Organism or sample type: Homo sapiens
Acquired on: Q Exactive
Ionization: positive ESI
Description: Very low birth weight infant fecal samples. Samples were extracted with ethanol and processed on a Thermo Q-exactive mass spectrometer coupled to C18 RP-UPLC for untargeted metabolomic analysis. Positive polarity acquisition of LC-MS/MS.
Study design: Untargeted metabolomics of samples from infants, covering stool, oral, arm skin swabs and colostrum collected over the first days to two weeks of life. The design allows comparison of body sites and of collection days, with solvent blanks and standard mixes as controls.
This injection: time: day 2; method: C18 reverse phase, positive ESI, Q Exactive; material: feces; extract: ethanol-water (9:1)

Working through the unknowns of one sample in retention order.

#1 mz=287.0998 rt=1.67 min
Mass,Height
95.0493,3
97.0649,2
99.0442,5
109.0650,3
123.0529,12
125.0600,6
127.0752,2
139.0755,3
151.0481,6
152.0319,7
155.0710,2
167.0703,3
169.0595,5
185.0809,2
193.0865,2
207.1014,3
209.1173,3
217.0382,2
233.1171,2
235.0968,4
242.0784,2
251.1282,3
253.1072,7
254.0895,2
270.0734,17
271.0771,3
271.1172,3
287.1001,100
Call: Likely Phenylacetylglutamine, NC(=O)CCC(NC(=O)Cc1ccccc1)C(=O)O (C13H16N2O4, [M+Na]+). Class: Carboxylic acids and derivatives.
Assigned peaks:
- 95.0493 = C6H7O+
- 97.0649 = C6H9O+
- 99.0442 = C5H7O2+
- 109.0650 = C7H9O+
- 123.0529 = C4H8N2NaO+
- 125.0600 = C7H9O2+
- 127.0752 = C7H11O2+
- 139.0755 = C8H11O2+
- 151.0481 = C5H8N2NaO2+
- 152.0319 = C5H7NNaO3+
- 155.0710 = C8H11O3+
- 167.0703 = C9H11O3+
- 185.0809 = C9H13O4+
- 193.0865 = C11H13O3+ (C2H3N2NaO lost)
- 207.1014 = C12H15O3+ (CHN2NaO lost)
- 235.0968 = C13H15O4+ (HN2Na lost)
- 242.0784 = C12H13NNaO3+ (CH3NO lost)
- 270.0734 = C13H13NNaO4+ (NH3 lost)
- 287.1001 = C13H16N2NaO4+ (precursor)
Candidates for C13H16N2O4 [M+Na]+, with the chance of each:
- Phenylacetylglutamine, NC(=O)CCC(NC(=O)Cc1ccccc1)C(=O)O 0.78
- something else 0.22

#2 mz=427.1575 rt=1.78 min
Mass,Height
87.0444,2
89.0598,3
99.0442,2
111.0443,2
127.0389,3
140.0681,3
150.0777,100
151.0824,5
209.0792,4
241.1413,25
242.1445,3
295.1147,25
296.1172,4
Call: Ion C16H23N6O8+, likely [M+H]+ of C16H22N6O8; structure open. Class: Purine nucleosides.
Assigned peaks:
- 150.0777 = C6H8N5+
- 241.1413 = C9H17N6O2+
- 295.1147 = C11H15N6O4+
Candidates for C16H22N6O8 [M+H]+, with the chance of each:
- CC(O)C(NC(=O)N(C)c1ncnc2c1ncn2C1OC(CO)C(O)C1O)C(=O)O 0.51
- CN(C(=O)NC1OCC(O)C1O)c1ncnc2c1ncn2C1OC(CO)C(O)C1O 0.03
- something else 0.46

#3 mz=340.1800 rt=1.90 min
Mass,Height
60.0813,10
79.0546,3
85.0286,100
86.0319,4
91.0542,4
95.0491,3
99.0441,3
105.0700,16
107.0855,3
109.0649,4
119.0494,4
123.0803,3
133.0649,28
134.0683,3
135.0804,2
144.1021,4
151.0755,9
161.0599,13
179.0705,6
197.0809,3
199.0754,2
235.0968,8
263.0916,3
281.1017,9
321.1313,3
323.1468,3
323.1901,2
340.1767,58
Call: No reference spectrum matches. Formula: undetermined. Fragments with one fitting formula: 105.0700 C8H9+, 85.0286 C4H5O2+, 60.0813 C3H10N+. Often a marker: 85.0286 (the acylcarnitine marker); isomers are possible.

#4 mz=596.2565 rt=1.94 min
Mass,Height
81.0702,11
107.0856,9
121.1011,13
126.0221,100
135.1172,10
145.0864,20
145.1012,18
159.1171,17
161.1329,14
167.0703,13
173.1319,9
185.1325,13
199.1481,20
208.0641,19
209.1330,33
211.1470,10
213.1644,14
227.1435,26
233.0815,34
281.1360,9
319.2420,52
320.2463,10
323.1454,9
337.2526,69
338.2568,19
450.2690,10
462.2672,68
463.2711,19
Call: Tentatively 3-Sulfocholyltaurine, CC(CCC(=O)NCCS(=O)(=O)O)C1CCC2C3C(O)CC4CC(OS(=O)(=O)O)CCC4(C)C3CC(O)C12C or a related isomer (C26H45NO10S2, [M+H]+). Class: Steroids and steroid derivatives.
Assigned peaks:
- 81.0702 = C6H9+
- 107.0856 = C8H11+
- 121.1011 = C9H13+
- 126.0221 = C2H8NO3S+
- 135.1172 = C10H15+
- 145.0864 = C7H13O3+
- 145.1012 = C11H13+
- 159.1171 = C12H15+
- 161.1329 = C12H17+
- 167.0703 = C9H11O3+
- 173.1319 = C13H17+
- 185.1325 = C14H17+
- 199.1481 = C15H19+
- 208.0641 = C7H14NO4S+
- 209.1330 = C16H17+
- 213.1644 = C16H21+
- 227.1435 = C16H19O+
- 233.0815 = C13H13O4+
- 281.1360 = C19H21S+
- 319.2420 = C24H31+
- 323.1454 = C21H23OS+
- 337.2526 = C24H33O+
Candidates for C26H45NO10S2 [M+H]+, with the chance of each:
- 3-Sulfocholyltaurine, CC(CCC(=O)NCCS(=O)(=O)O)C1CCC2C3C(O)CC4CC(OS(=O)(=O)O)CCC4(C)C3CC(O)C12C 0.22
- CC(CCC(=O)NCCS(=O)(=O)O)C1CCC2C3C(OS(=O)(=O)O)CC4CC(O)CCC4(C)C3CC(O)C12C 0.08
- CC(CCC(=O)NCCS(=O)(=O)O)C1CCC2C3C(OS(=O)(=O)O)C(O)C4CC(O)CCC4(C)C3CCC12C 0.03
- something else 0.67

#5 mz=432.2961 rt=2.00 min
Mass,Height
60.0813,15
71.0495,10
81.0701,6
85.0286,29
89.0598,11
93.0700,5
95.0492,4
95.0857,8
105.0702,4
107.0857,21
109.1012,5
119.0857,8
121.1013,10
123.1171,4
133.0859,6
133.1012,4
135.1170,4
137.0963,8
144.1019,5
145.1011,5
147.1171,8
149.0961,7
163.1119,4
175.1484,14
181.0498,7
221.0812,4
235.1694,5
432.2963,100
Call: Tentative composition C22H42NO7+.
Assigned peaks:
- 60.0813 = C3H10N+
- 71.0495 = C4H7O+
- 81.0701 = C6H9+
- 85.0286 = C4H5O2+
- 89.0598 = C4H9O2+
- 93.0700 = C7H9+
- 95.0492 = C6H7O+
- 95.0857 = C7H11+
- 105.0702 = C8H9+
- 107.0857 = C8H11+
- 109.1012 = C8H13+
- 119.0857 = C9H11+
- 121.1013 = C9H13+
- 123.1171 = C9H15+
- 133.0859 = C6H13O3+
- 133.1012 = C10H13+
- 135.1170 = C10H15+
- 137.0963 = C9H13O+
- 144.1019 = C7H14NO2+
- 145.1011 = C11H13+
- 147.1171 = C11H15+
- 149.0961 = C10H13O+
- 163.1119 = C11H15O+
- 175.1484 = C13H19+
- 181.0498 = C9H9O4+
- 221.0812 = C12H13O4+
- 235.1694 = C15H23O2+
- 432.2963 = C22H42NO7+ (precursor)

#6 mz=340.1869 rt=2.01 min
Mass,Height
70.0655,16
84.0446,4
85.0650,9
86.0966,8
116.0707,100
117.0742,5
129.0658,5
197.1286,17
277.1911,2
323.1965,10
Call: Tentatively CCC(C)C(NC(=O)C1CCC(=O)N1)C(=O)N1CCCC1C(=O)O or a related isomer (C16H25N3O5, [M+H]+).
Assigned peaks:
- 70.0655 = C4H8N+
- 85.0650 = C5H9O+
- 86.0966 = C5H12N+
- 116.0707 = C5H10NO2+
- 129.0658 = C5H9N2O2+
- 197.1286 = C10H17N2O2+
Candidates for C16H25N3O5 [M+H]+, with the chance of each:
- CCC(C)C(NC(=O)C1CCC(=O)N1)C(=O)N1CCCC1C(=O)O 0.59
- CC(C)CC(NC(=O)C1CCC(=O)N1)C(=O)N1CCCC1C(=O)O 0.11
- something else 0.30

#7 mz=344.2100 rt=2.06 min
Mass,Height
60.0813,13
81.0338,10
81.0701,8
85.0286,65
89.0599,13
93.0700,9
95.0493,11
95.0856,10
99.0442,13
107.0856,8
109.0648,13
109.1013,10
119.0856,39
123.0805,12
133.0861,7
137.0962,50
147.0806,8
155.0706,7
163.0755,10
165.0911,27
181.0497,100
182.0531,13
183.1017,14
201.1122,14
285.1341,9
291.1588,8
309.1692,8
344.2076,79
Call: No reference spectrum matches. Formula: undetermined. Fragments with one fitting formula: 119.0856 C9H11+, 109.1013 C8H13+, 107.0856 C8H11+, 95.0856 C7H11+, 95.0493 C6H7O+, 93.0700 C7H9+, 89.0599 C4H9O2+, 85.0286 C4H5O2+, 81.0701 C6H9+, 81.0338 C5H5O+, 60.0813 C3H10N+. Often a marker: 85.0286 (the acylcarnitine marker); isomers are possible.

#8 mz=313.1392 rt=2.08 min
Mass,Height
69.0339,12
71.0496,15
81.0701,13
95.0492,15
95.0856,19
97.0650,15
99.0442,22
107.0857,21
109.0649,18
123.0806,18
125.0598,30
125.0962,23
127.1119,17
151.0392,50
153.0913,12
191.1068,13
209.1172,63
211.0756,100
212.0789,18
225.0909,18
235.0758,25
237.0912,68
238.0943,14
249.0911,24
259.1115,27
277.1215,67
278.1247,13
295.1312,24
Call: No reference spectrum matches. Formula: undetermined. Fragments with one fitting formula: 127.1119 C8H15O+, 107.0857 C8H11+, 99.0442 C5H7O2+, 97.0650 C6H9O+, 95.0856 C7H11+, 81.0701 C6H9+, 71.0496 C4H7O+, 69.0339 C4H5O+.

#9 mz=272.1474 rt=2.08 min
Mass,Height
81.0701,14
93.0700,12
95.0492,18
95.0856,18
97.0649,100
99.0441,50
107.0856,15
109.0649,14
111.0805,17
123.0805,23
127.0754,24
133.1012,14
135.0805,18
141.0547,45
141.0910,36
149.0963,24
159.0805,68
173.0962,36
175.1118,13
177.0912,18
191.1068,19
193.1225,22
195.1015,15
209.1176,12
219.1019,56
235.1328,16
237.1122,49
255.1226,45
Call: Ion C13H22NO5+, likely [M+NH4]+ of C13H18O5; structure open.
Assigned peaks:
- 81.0701 = C6H9+
- 93.0700 = C7H9+
- 95.0492 = C6H7O+
- 95.0856 = C7H11+
- 97.0649 = C6H9O+
- 99.0441 = C5H7O2+
- 107.0856 = C8H11+
- 109.0649 = C7H9O+
- 111.0805 = C7H11O+
- 123.0805 = C8H11O+
- 127.0754 = C7H11O2+
- 133.1012 = C10H13+
- 135.0805 = C9H11O+
- 141.0547 = C7H9O3+
- 141.0910 = C8H13O2+
- 149.0963 = C10H13O+
- 159.0805 = C11H11O+
- 173.0962 = C12H13O+ (CH9NO4 lost)
- 175.1118 = C12H15O+ (CH7NO4 lost)
- 177.0912 = C11H13O2+ (C2H9NO3 lost)
- 191.1068 = C12H15O2+ (CH7NO3 lost)
- 193.1225 = C12H17O2+ (CH5NO3 lost)
- 195.1015 = C11H15O3+ (C2H7NO2 lost)
- 209.1176 = C12H17O3+ (CH5NO2 lost)
- 219.1019 = C13H15O3+ (2 H2O + NH3 lost)
- 237.1122 = C13H17O4+ (H2O + NH3 lost)
- 255.1226 = C13H19O5+ (NH3 lost)

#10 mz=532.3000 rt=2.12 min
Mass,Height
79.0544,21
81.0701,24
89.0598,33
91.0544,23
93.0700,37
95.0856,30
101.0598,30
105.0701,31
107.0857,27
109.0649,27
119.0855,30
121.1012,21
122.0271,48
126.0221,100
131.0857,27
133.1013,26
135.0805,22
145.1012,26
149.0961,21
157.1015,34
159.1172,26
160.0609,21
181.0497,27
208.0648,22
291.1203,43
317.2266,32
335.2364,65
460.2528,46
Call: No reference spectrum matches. Formula: undetermined. Fragments with one fitting formula: 159.1172 C12H15+, 157.1015 C12H13+, 145.1012 C11H13+, 133.1013 C10H13+, 131.0857 C10H11+, 121.1012 C9H13+, 119.0855 C9H11+, 109.0649 C7H9O+, 107.0857 C8H11+, 105.0701 C8H9+, 95.0856 C7H11+, 93.0700 C7H9+, 91.0544 C7H7+, 89.0598 C4H9O2+, 81.0701 C6H9+, 79.0544 C6H7+. Often a marker: 91.0544 (benzyl or tropylium), 89.0598 (polyethylene glycol unit); isomers are possible.

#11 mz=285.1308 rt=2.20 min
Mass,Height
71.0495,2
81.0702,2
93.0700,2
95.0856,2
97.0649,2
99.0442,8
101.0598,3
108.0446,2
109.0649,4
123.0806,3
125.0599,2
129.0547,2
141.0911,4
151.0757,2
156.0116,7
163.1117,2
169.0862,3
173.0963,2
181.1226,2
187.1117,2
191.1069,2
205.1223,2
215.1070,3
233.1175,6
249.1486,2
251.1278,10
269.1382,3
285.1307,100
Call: The ion is C12H22NaO6+. This ion alone may not settle the call.
Assigned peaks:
- 71.0495 = C4H7O+
- 81.0702 = C6H9+
- 93.0700 = C7H9+
- 95.0856 = C7H11+
- 97.0649 = C6H9O+
- 99.0442 = C5H7O2+
- 101.0598 = C5H9O2+
- 109.0649 = C7H9O+
- 123.0806 = C8H11O+
- 125.0599 = C7H9O2+
- 129.0547 = C6H9O3+
- 141.0911 = C8H13O2+
- 151.0757 = C9H11O2+
- 163.1117 = C11H15O+
- 169.0862 = C9H13O3+
- 181.1226 = C11H17O2+
- 191.1069 = C12H15O2+ (H7NaO4 lost)
- 285.1307 = C12H22NaO6+ (precursor)

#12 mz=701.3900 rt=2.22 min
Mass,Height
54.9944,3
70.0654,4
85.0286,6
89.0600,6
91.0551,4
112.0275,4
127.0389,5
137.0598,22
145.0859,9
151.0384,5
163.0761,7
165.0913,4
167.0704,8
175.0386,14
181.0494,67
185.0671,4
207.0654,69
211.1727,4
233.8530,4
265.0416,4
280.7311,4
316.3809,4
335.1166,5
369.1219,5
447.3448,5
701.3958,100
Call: Likely HO-PEG15-OH, OCCOCCOCCOCCOCCOCCOCCOCCOCCOCCOCCOCCOCCOCCOCCO (C30H62O16, [M+Na]+). Class: Organooxygen compounds. This ion alone may not settle the call.
Assigned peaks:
- 85.0286 = C4H5O2+
- 89.0600 = C4H9O2+
- 91.0551 = C7H7+
- 127.0389 = C6H7O3+
- 137.0598 = C8H9O2+
- 145.0859 = C7H13O3+
- 151.0384 = C8H7O3+
- 163.0761 = C10H11O2+
- 165.0913 = C10H13O2+
- 167.0704 = C9H11O3+
- 175.0386 = C10H7O3+
- 181.0494 = C9H9O4+
- 207.0654 = C11H11O4+
- 265.0416 = C5H13O12+
- 447.3448 = C28H47O4+
- 701.3958 = C30H62NaO16+ (precursor)

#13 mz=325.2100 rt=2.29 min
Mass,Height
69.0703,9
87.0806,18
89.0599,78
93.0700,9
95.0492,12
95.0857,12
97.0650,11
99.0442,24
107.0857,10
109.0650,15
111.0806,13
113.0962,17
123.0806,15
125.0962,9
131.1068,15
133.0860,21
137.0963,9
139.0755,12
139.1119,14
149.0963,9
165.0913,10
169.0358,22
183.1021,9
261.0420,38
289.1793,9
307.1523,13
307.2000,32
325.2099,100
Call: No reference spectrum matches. Formula: undetermined. Precursor loses H2O to 307.2000. Fragments with one fitting formula: 139.1119 C9H15O+, 123.0806 C8H11O+, 109.0650 C7H9O+, 107.0857 C8H11+, 97.0650 C6H9O+, 95.0857 C7H11+, 93.0700 C7H9+, 89.0599 C4H9O2+, 87.0806 C5H11O+, 69.0703 C5H9+. Often a marker: 89.0599 (polyethylene glycol unit); isomers are possible.

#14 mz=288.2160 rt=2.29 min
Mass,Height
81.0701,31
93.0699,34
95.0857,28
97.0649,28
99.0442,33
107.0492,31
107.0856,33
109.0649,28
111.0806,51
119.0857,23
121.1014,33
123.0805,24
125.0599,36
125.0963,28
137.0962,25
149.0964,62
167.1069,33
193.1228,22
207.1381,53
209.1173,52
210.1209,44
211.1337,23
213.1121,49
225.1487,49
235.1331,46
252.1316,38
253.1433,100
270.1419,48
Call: Tentative composition C15H30NO4+. This scan alone may not settle the call.
Assigned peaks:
- 81.0701 = C6H9+
- 93.0699 = C7H9+
- 95.0857 = C7H11+
- 97.0649 = C6H9O+
- 99.0442 = C5H7O2+
- 107.0492 = C7H7O+
- 107.0856 = C8H11+
- 109.0649 = C7H9O+
- 111.0806 = C7H11O+
- 119.0857 = C9H11+
- 121.1014 = C9H13+
- 123.0805 = C8H11O+
- 125.0599 = C7H9O2+
- 125.0963 = C8H13O+
- 137.0962 = C9H13O+
- 149.0964 = C10H13O+
- 193.1228 = C12H17O2+ (C3H13NO2 lost)
- 207.1381 = C13H19O2+ (C2H11NO2 lost)
- 211.1337 = C12H19O3+ (C3H11NO lost)
- 225.1487 = C13H21O3+ (C2H9NO lost)

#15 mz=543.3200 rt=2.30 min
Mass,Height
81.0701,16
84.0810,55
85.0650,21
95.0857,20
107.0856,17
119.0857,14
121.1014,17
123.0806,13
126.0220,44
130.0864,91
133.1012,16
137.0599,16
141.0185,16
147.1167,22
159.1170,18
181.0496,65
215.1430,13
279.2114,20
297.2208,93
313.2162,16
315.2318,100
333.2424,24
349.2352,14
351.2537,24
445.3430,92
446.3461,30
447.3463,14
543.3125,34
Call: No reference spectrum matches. Candidate ion formulas, none certain: C27H48N2O7P+ (100% of fragment height). Precursor loses H3PO4 to 445.3430. Fragments with one fitting formula: 159.1170 C12H15+, 147.1167 C11H15+, 133.1012 C10H13+, 121.1014 C9H13+, 119.0857 C9H11+, 107.0856 C8H11+, 95.0857 C7H11+, 85.0650 C5H9O+, 84.0810 C5H10N+, 81.0701 C6H9+. Often a marker: 84.0810 (lysine or pipecolate immonium); isomers are possible.

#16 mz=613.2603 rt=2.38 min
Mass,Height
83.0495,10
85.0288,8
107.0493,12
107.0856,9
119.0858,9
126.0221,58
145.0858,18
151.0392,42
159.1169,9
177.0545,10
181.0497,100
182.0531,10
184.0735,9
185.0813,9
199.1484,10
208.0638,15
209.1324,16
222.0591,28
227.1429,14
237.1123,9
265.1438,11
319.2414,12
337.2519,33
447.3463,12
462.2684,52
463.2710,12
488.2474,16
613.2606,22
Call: Tentative composition C28H41N2O13+. This ion alone may not settle the call.
Assigned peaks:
- 83.0495 = C5H7O+
- 85.0288 = C4H5O2+
- 107.0493 = C7H7O+
- 107.0856 = C8H11+
- 119.0858 = C9H11+
- 145.0858 = C7H13O3+
- 151.0392 = C8H7O3+
- 159.1169 = C12H15+
- 177.0545 = C10H9O3+
- 181.0497 = C9H9O4+
- 185.0813 = C9H13O4+
- 199.1484 = C15H19+
- 208.0638 = C13H8N2O+•
- 209.1324 = C16H17+
- 227.1429 = C16H19O+
- 237.1123 = C13H17O4+
- 265.1438 = C15H21O4+
- 319.2414 = C24H31+
- 337.2519 = C24H33O+
- 488.2474 = C23H38NO10+
- 613.2606 = C28H41N2O13+ (precursor)

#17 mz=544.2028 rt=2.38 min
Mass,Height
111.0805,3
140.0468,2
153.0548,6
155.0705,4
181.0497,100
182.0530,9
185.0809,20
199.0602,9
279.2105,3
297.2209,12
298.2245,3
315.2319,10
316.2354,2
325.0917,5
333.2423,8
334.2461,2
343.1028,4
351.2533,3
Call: Tentatively COc1cc(C(=O)OCC2OC(Oc3cc(OC)c(OC)c(OC)c3)C(O)C(O)C2O)cc(OC)c1O or a related isomer (C24H30O13, [M+NH4]+). Class: Tannins.
Assigned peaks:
- 153.0548 = C8H9O3+
- 155.0705 = C8H11O3+
- 181.0497 = C9H9O4+
- 185.0809 = C9H13O4+
- 199.0602 = C9H11O5+
- 297.2209 = C21H29O+
- 315.2319 = C21H31O2+
- 325.0917 = C15H17O8+
Candidates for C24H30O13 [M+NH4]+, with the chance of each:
- COc1cc(C(=O)OCC2OC(Oc3cc(OC)c(OC)c(OC)c3)C(O)C(O)C2O)cc(OC)c1O 0.38
- something else 0.62

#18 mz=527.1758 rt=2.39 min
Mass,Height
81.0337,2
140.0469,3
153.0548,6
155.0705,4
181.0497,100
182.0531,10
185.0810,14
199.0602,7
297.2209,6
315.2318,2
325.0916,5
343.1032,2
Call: Tentatively COc1cc(C(=O)OCC2OC(Oc3cc(OC)c(OC)c(OC)c3)C(O)C(O)C2O)cc(OC)c1O or a related isomer (C24H30O13, [M+H]+). Class: Tannins.
Assigned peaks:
- 153.0548 = C8H9O3+
- 155.0705 = C8H11O3+
- 181.0497 = C9H9O4+
- 185.0810 = C9H13O4+
- 199.0602 = C9H11O5+
- 325.0916 = C15H17O8+
Candidates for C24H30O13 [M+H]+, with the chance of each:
- COc1cc(C(=O)OCC2OC(Oc3cc(OC)c(OC)c(OC)c3)C(O)C(O)C2O)cc(OC)c1O 0.12
- COc1cc(OC)c(OC2OC(COC(=O)c3cc(OC)c(O)c(OC)c3)C(O)C(O)C2O)c(OC)c1 (in silico) 0.04
- something else 0.84

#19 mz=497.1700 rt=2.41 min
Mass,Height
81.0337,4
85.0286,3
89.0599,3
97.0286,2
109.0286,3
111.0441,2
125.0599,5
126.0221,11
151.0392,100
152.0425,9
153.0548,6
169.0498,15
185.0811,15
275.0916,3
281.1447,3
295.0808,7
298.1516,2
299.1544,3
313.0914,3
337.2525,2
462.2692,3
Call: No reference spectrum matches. Formula: undetermined. Fragments with one fitting formula: 153.0548 C8H9O3+, 125.0599 C7H9O2+.
